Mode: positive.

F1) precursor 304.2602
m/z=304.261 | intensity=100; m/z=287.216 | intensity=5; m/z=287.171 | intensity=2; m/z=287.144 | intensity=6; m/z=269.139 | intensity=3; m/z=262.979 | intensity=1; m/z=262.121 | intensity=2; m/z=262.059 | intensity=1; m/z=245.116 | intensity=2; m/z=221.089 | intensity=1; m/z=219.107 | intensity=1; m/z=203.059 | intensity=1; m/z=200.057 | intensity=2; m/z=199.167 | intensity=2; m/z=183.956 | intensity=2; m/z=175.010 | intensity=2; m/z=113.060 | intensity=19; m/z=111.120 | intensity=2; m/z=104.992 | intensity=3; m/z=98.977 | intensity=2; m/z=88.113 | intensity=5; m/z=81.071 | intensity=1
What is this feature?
The ion is C18H35NNaO+. This ion alone may not settle the call. RT 2.7 min.

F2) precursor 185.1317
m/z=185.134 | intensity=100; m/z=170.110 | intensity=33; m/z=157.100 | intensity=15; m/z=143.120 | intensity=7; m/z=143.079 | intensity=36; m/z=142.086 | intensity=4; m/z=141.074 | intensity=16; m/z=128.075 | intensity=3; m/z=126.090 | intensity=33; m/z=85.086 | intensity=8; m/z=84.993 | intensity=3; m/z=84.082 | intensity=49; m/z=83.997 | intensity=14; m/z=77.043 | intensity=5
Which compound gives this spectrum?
Neutral losses: C2H4 to 157.100. RT 2.7 min.

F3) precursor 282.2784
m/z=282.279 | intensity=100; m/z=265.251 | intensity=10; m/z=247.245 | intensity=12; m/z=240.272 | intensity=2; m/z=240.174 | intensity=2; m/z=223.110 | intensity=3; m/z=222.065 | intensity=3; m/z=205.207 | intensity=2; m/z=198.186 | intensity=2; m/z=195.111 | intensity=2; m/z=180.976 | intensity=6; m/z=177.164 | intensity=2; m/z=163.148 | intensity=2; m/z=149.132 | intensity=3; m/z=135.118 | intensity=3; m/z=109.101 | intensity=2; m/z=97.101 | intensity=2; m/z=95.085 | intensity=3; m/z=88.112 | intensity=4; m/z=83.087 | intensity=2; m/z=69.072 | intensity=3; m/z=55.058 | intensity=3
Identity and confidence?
The ion is C18H36NO+. RT 2.7 min.

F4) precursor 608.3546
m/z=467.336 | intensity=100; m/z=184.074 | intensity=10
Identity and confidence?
Tentative composition C29H55NO10P+. (p = 0.53). RT 2.6 min.
Peaks:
  184.074 C5H15NO4P+
  467.336 C27H47O6+ loss of C2H8NO4P

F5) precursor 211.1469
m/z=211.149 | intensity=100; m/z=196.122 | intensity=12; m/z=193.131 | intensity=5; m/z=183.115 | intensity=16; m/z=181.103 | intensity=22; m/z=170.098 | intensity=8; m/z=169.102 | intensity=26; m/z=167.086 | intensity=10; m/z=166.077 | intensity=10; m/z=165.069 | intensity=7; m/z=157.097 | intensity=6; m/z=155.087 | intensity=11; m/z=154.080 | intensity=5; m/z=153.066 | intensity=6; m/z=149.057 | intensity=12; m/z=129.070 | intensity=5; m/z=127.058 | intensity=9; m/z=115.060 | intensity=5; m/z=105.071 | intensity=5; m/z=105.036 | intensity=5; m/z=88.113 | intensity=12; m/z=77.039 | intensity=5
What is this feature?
Neutral losses: C2H4 to 183.115. Low-mass fragments fit 129.070 C10H9+, 88.113 C5H14N+, 77.039 C6H5+. RT 2.7 min.

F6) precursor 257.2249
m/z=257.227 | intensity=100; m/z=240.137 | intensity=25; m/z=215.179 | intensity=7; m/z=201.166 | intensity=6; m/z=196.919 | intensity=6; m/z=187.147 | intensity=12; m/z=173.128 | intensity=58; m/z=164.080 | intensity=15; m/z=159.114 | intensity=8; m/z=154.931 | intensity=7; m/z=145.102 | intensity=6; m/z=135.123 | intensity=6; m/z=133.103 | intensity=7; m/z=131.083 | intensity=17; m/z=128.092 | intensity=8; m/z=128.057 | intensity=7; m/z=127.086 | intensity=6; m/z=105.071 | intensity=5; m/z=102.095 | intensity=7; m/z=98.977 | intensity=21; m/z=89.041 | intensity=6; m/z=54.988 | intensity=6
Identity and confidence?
Neutral losses: C3H6 to 215.179. RT 2.7 min.

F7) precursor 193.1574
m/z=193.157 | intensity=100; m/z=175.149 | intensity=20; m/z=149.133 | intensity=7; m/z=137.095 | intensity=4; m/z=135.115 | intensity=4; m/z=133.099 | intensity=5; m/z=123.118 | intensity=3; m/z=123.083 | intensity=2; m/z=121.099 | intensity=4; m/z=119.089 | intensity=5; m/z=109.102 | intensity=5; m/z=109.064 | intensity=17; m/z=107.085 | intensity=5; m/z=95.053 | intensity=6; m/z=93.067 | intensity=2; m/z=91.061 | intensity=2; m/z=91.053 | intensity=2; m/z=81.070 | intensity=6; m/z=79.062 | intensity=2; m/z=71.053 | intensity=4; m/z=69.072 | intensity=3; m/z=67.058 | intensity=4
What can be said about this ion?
Tentative composition C13H21O+. This scan alone may not settle the call. (p = 0.82). RT 2.7 min.
Peaks:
  81.070 C6H9+ loss of C7H12O
  91.053 C7H7+ loss of C6H14O
  107.085 C8H11+ loss of C5H10O
  109.064 C7H9O+ loss of C6H12
  109.102 C8H13+ loss of C5H8O
  137.095 C9H13O+ loss of C4H8
  149.133 C11H17+ loss of C2H4O
  175.149 C13H19+ loss of H2O
  193.157 C13H21O+ precursor
Structure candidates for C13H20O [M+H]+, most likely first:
  beta-ionone, CC(=O)C=CC1=C(C)CCCC1(C)C (0.08)
  pseudoionone, CC(=O)C=CC=C(C)CCC=C(C)C (0.04)
  other (0.88)

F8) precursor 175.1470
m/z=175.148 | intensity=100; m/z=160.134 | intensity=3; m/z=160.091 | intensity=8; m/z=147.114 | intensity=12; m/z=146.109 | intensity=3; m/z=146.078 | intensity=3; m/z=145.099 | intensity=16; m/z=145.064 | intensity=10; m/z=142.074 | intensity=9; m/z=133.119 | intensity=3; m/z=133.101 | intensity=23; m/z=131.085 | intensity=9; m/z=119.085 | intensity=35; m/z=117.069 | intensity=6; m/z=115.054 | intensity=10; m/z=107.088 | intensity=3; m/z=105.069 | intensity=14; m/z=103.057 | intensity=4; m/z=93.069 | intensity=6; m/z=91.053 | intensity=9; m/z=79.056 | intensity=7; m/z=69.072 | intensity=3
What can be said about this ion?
The ion is C13H19+. This scan alone may not settle the call. RT 2.7 min.

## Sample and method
Source: Mus musculus
Study design: Lipidomics of plasma, kidney, sciatic nerve and retina from control (db/m) and diabetic (db/db) mice. The study compares diabetic with control animals within each tissue to look at microvascular complications.
Health: diabetic
Material: retina
Genotype: db/db
Enos background: +/+
Dataset: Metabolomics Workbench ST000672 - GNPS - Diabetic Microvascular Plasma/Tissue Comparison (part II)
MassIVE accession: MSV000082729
